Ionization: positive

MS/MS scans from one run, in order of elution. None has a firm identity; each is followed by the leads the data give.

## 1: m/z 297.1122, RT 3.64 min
**BIG PEAKS (50-100%)** 297.1118 [C18H17O4+ (precursor)] / 282.0868 / 265.0862 [C17H13O3+ (CH4O lost)] / 237.0904 [C16H13O2+ (C2H4O2 lost)]
**MID-SIZE PEAKS (15-50%)** 222.0681 [C15H10O2+•] / 205.0655 [C15H9O+ (C3H8O3 lost)] / 267.0664 [C16H11O4+ (C2H6 lost)] / 250.0612 / 166.0841 / 239.0710 [C15H11O3+ (C3H6O lost)] / 254.0932 [C16H14O3+•] / 233.0597 [C16H9O2+ (C2H8O2 lost)] / 234.0638 / 251.0721
**SMALL PEAKS (0-15%)** 194.0729 [C14H10O+•] / 137.0586 / 253.0891 / 206.0663 / 180.1012 / 249.0511 / 221.0582 / 211.0775 / 177.0693 [C14H9+ (C4H8O4 lost)] / 266.0936 [C17H14O3+•] / 195.0800 [C14H11O+ (C4H6O3 lost)] / 247.0707 / 207.0785 / 223.0754 [C15H11O2+ (C3H6O2 lost)] / 238.0923 / 126.0926 / 283.0974 [C17H15O4+ (CH2 lost)] / 240.0772 / 193.0677 / 225.1374 / 183.0809 [C13H11O+ (C5H6O3 lost)] / 151.0396 [C8H7O3+ (C10H10O lost)]
What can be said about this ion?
Likely formula C18H16O4 ([M+H]+, ion C18H17O4+). (p = 0.76).
Ranked candidates for C18H16O4 [M+H]+: 0.37 5-(4-hydroxy-3-methoxyphenyl)-3-methoxynaphthalen-2-ol, COc1cc(-c2cccc3cc(O)c(OC)cc23)ccc1O | 0.11 Dehydroxymethylailanthoidol, C=Cc1cc(OC)c2oc(-c3ccc(O)c(OC)c3)cc2c1 | 0.09 8-(4-hydroxy-3-methoxyphenyl)-3-methoxynaphthalen-2-ol, COc1cc(-c2cccc3cc(OC)c(O)cc23)ccc1O | 0.05 COc1ccc(C=Cc2cc(OC)c3ccoc3c2)cc1O | 0.05 COc1ccc(C=Cc2cc(OC)c3occc3c2)cc1O | 0.33 other

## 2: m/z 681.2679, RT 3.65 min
**BIG PEAKS (50-100%)** 151.0386 [C8H7O3+]
**MID-SIZE PEAKS (15-50%)** 137.0595 [C8H9O2+]
**SMALL PEAKS (0-15%)** 259.0957 [C15H15O4+] / 297.1101 / 152.0418 / 153.0541 [C8H9O3+] / 133.0855 / 151.0746 [C9H11O2+] / 177.1120 / 201.0898 / 309.1095 / 323.1281 [C20H19O4+] / 89.0607 / 175.0766 / 321.1126 / 163.0737 / 307.0977 / 339.1249 / 102.0671
What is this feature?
[M+H]+ of C40H40O10; best candidate, uncertain: Ramonanin B, (rel)-, C=C1C(c2ccc(O)c(OC)c2)OC(c2ccc(O)c(OC)c2)C12CCC1=C(C2)C(c2ccc(O)c(OC)c2)OC1c1ccc(O)c(OC)c1. (p = 0.66).
Ranked candidates for C40H40O10 [M+H]+: 0.66 Ramonanin B, (rel)-, C=C1C(c2ccc(O)c(OC)c2)OC(c2ccc(O)c(OC)c2)C12CCC1=C(C2)C(c2ccc(O)c(OC)c2)OC1c1ccc(O)c(OC)c1 | 0.34 other

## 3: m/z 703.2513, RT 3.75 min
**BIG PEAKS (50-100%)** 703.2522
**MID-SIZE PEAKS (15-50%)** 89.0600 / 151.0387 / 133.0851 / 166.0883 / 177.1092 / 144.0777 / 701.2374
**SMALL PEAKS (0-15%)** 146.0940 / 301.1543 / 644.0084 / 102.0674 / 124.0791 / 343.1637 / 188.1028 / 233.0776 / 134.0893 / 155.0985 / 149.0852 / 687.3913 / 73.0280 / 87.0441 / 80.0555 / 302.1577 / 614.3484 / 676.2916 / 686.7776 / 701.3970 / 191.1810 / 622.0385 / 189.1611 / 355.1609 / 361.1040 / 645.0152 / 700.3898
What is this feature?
Tentative composition C40H40NaO10+. This scan alone may not settle the call.

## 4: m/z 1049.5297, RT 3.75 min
**BIG PEAKS (50-100%)** 151.0390 [C8H7O3+] / 1049.5309 [C52H82NaO20+ (precursor)]
**SMALL PEAKS (0-15%)** 204.0855 / 259.0947 [C13H16NaO4+] / 152.0418 / 366.1402 [C29H18+•] / 274.0913 / 233.0838 / 337.1174 / 126.0538 / 137.0595 [C8H9O2+] / 321.1135 [C20H17O4+] / 168.0644 / 898.3334 / 321.0745 / 363.1266 [C13H24NaO10+] / 897.3223 / 555.2089 / 633.2098 / 367.1156 [C19H20NaO6+] / 353.1048 [C11H22NaO11+] / 377.1359 [C21H22NaO5+] / 292.1045 / 497.1589 / 516.1773 / 1047.4362 / 513.1500 / 309.1043 / 138.0580 / 325.1271 / 541.1859
What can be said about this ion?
Likely formula C52H82O20 ([M+Na]+, ion C52H82NaO20+). This ion alone may not settle the call. (p = 0.89)

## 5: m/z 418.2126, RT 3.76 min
**BIG PEAKS (50-100%)** 130.0651 [C9H8N+] / 289.1552 [C16H21N2O3+ (C9H7N lost)]
**MID-SIZE PEAKS (15-50%)** 301.1559 [C17H21N2O3+ (C8H7N lost)] / 229.1345 [C14H17N2O+ (C11H11NO2 lost)] / 131.0689
**SMALL PEAKS (0-15%)** 302.1558 / 290.1574 / 152.0690 / 273.1626 [C21H21+ (C4H7N3O3 lost)] / 133.1006 [C10H13+] / 294.1339 / 230.1391 / 416.3614 / 187.1470 / 397.3112
Which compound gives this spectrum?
Likely formula C25H27N3O3 ([M+H]+, ion C25H28N3O3+). (p = 0.87)

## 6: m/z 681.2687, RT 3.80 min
**BIG PEAKS (50-100%)** 151.0392 [C8H7O3+]
**MID-SIZE PEAKS (15-50%)** 137.0596 [C8H9O2+]
**SMALL PEAKS (0-15%)** 297.1118 [C18H17O4+] / 152.0420 / 259.0970 [C15H15O4+] / 339.1211 / 191.0698 / 373.1428 / 325.1057 / 175.0745 / 529.2232 / 153.0528 / 193.0879 / 539.2066 / 163.0751 / 307.0959 / 138.0635
Which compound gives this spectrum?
[M+H]+ of C40H40O10; best candidate, uncertain: Ramonanin B, (rel)-, C=C1C(c2ccc(O)c(OC)c2)OC(c2ccc(O)c(OC)c2)C12CCC1=C(C2)C(c2ccc(O)c(OC)c2)OC1c1ccc(O)c(OC)c1. (p = 0.69).
Ranked candidates for C40H40O10 [M+H]+: 0.69 Ramonanin B, (rel)-, C=C1C(c2ccc(O)c(OC)c2)OC(c2ccc(O)c(OC)c2)C12CCC1=C(C2)C(c2ccc(O)c(OC)c2)OC1c1ccc(O)c(OC)c1 | 0.31 other

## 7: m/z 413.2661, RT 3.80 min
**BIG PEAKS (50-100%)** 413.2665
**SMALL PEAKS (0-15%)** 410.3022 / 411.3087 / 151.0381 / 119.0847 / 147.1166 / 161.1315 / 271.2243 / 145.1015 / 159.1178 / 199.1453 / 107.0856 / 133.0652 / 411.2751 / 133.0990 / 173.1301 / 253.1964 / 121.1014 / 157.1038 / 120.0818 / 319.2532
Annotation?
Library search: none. No formula scored well. By mass alone: 147.1166 C11H15+, 145.1015 C11H13+, 121.1014 C9H13+, 107.0856 C8H11+.

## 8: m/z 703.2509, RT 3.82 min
**BIG PEAKS (50-100%)** 703.2507 [C40H40NaO10+ (precursor)]
**MID-SIZE PEAKS (15-50%)** 151.0394 [C8H7O3+] / 133.0861
**SMALL PEAKS (0-15%)** 177.1122 / 644.0154 / 89.0596 / 166.0894 / 137.0607 [C8H9O2+] / 144.0759 / 353.1028 [C20H17O6+] / 701.3813 / 102.0672 / 538.1674 / 124.0790 / 295.1449 / 293.0764 / 244.1294 / 311.1273 [C19H19O4+] / 327.1613 / 417.1413 / 301.1551 [C20H22NaO+] / 325.1116 / 147.0474 / 203.1014 / 134.0894 / 419.2348 [C29H32NaO+]
Best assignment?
Tentative composition C40H40NaO10+. This scan alone may not settle the call. (p = 0.69).
Ranked candidates for C40H40O10 [M+Na]+: 0.27 Ramonanin B, (rel)-, C=C1C(c2ccc(O)c(OC)c2)OC(c2ccc(O)c(OC)c2)C12CCC1=C(C2)C(c2ccc(O)c(OC)c2)OC1c1ccc(O)c(OC)c1 | 0.03 C=C1C(c2ccc(O)c(OC)c2)OC(c2ccc(O)c(OC)c2)C12CCC1=C(C2)C(c2ccc(O)c(CO)c2)OC1c1ccc(O)c(CO)c1 | 0.70 other

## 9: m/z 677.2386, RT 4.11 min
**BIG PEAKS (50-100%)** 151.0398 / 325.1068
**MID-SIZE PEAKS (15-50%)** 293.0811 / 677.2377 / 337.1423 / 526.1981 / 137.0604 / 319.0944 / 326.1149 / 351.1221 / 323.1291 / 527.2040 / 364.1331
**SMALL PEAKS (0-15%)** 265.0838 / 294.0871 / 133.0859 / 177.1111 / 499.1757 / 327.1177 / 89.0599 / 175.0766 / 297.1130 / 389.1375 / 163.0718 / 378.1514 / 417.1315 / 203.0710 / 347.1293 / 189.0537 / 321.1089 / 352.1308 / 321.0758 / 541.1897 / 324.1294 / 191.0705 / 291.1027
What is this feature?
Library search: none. No formula scored well. By mass alone: 137.0604 C8H9O2+, 133.0859 C6H13O3+, 89.0599 C4H9O2+.

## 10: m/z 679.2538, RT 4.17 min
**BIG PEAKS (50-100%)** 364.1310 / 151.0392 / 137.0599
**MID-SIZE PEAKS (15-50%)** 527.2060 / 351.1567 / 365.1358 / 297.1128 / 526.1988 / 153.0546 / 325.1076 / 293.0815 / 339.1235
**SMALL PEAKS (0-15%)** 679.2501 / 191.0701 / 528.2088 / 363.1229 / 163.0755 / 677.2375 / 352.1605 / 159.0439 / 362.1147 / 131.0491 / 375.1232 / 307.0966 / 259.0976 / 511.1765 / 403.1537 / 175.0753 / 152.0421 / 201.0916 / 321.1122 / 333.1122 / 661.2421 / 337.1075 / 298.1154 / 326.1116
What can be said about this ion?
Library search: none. Tentative formulas, best first: C26H44N2NaO17+ 0.11; C28H43N2O17+ 0.11. By mass alone: 153.0546 C8H9O3+.

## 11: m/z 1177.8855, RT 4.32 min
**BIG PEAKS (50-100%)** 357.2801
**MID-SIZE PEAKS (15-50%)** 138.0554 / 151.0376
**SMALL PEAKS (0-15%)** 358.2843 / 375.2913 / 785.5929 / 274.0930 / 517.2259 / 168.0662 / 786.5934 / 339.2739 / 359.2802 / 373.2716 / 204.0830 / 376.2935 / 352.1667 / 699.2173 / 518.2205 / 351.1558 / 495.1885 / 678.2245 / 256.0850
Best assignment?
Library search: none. No formula scored well. By mass alone: 168.0662 C8H10NO3+, 138.0554 C7H8NO2+.

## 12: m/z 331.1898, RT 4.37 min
**BIG PEAKS (50-100%)** 137.0601 [C8H9O2+ from *Cc1ccc(O)c(OC)c1]
**MID-SIZE PEAKS (15-50%)** 133.0642 [C9H9O+ (C11H18O3 lost)]
**SMALL PEAKS (0-15%)** 138.0642 / 151.0761 [C9H11O2+ (C11H16O2 lost)] / 175.1106 / 147.1167 [C11H15+ (C9H12O4 lost)] / 122.0326 / 123.0438 [C7H7O2+ from *c1ccc(O)c(OC)c1]
What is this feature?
Likely dihydroguaiaretic acid, COc1cc(CC(C)C(C)Cc2ccc(O)c(OC)c2)ccc1O (C20H26O4, [M+H]+). Likely class: Dibenzylbutane lignans. (p = 0.72).
Ranked candidates for C20H26O4 [M+H]+: 0.72 dihydroguaiaretic acid, COc1cc(CC(C)C(C)Cc2ccc(O)c(OC)c2)ccc1O | 0.28 other

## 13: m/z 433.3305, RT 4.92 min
**BIG PEAKS (50-100%)** 273.2205 [C19H29O+ (C8H16O3 lost)] / 255.2119 [C19H27+ (C8H18O4 lost)]
**MID-SIZE PEAKS (15-50%)** 274.2238 / 415.3214 [C27H43O3+ (H2O lost)] / 147.1157
**SMALL PEAKS (0-15%)** 256.2124 / 161.1338 / 145.1024 / 433.3327 [C27H45O4+ (precursor)] / 159.1172 [C12H15+] / 416.3275 / 357.2769 / 95.0846 [C7H11+] / 145.0620 / 135.1165 [C10H15+] / 113.0644 / 173.1311 / 213.1643 [C16H21+] / 149.0956 [C10H13O+] / 185.1353 / 163.1474 [C12H19+] / 143.0916 / 253.2020 / 311.1953
Identity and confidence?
[M+H]+ of C27H44O4; a weak lead is Barbourgenin, CC1C2C(CC3C4CCC5CC(O)CCC5(C)C4CCC32C)OC12CCC(CO)CO2 or something close to it. (p = 0.50)

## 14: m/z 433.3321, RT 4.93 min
**BIG PEAKS (50-100%)** 273.2212 [C19H29O+ (C8H16O3 lost)] / 255.2106 [C19H27+ (C8H18O4 lost)]
**MID-SIZE PEAKS (15-50%)** 256.2162 / 415.3203 [C27H43O3+ (H2O lost)]
**SMALL PEAKS (0-15%)** 274.2260 / 159.1149 / 161.1331 [C12H17+] / 147.1169 [C11H15+] / 173.1331 [C13H17+] / 357.2801 [C24H37O2+ (C3H8O2 lost)] / 106.0497 / 433.3294 [C27H45O4+ (precursor)] / 163.1486 [C12H19+] / 113.0587 / 145.1006 / 201.1651 / 329.1949 / 97.0671 / 131.0867
What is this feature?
[M+H]+ of C27H44O4; a weak lead is Barbourgenin, CC1C2C(CC3C4CCC5CC(O)CCC5(C)C4CCC32C)OC12CCC(CO)CO2 or something close to it. (p = 0.50)

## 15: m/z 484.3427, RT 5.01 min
**BIG PEAKS (50-100%)** 448.3190 / 339.2689 [C24H35O+ (C6H11NO3 lost)] / 110.0603 [C6H8NO+]
**MID-SIZE PEAKS (15-50%)** 321.2563 [C24H33+ (C6H13NO4 lost)] / 229.1587 [C16H21O+] / 192.1025 [C11H14NO2+] / 449.3260 / 215.1797 [C16H23+] / 340.2724 / 201.1627 / 121.1024 / 147.1169 [C11H15+] / 243.1751 [C17H23O+] / 231.1758 / 225.1640 [C17H21+] / 107.0849 [C8H11+] / 203.1423 [C14H19O+] / 135.1158 / 133.1001 / 211.1494 / 229.1936
**SMALL PEAKS (0-15%)** 213.1668 / 175.1478 [C13H19+] / 297.2590 [C22H33+ (C8H13NO4 lost)] / 227.1794 [C17H23+] / 217.1602 / 163.1466 / 257.1892 [C18H25O+] / 119.0860 [C9H11+] / 185.1335 [C14H17+] / 177.1285 / 149.1316 [C11H17+] / 187.1469 / 338.2076 / 199.1493 / 322.2631
What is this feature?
Likely formula C30H45NO4 ([M+H]+, ion C30H46NO4+). Likely class: Steroids and steroid derivatives. (p = 0.98).
Ranked candidates for C30H45NO4 [M+H]+: 0.13 CC(CCC(=O)Nc1ccccc1O)C1CCC2C3CCC4CC(O)CCC4(C)C3CC(O)C12C (in silico) | 0.87 other

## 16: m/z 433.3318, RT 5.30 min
**BIG PEAKS (50-100%)** 273.2215 [C19H29O+ (C8H16O3 lost)] / 255.2110 [C19H27+ (C8H18O4 lost)]
**MID-SIZE PEAKS (15-50%)** 274.2254 / 415.3214 [C27H43O3+ (H2O lost)] / 256.2149
**SMALL PEAKS (0-15%)** 147.1170 [C11H15+] / 161.1329 [C12H17+] / 159.1173 [C12H15+] / 433.3301 [C27H45O4+ (precursor)] / 173.1321 [C13H17+] / 357.2790 [C24H37O2+ (C3H8O2 lost)] / 416.3241 / 135.1174 [C10H15+] / 145.1012 / 133.1018 / 121.1012
Which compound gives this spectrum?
[M+H]+ of C27H44O4; a weak lead is Barbourgenin, CC1C2C(CC3C4CCC5CC(O)CCC5(C)C4CCC32C)OC12CCC(CO)CO2 or something close to it. (p = 0.50)
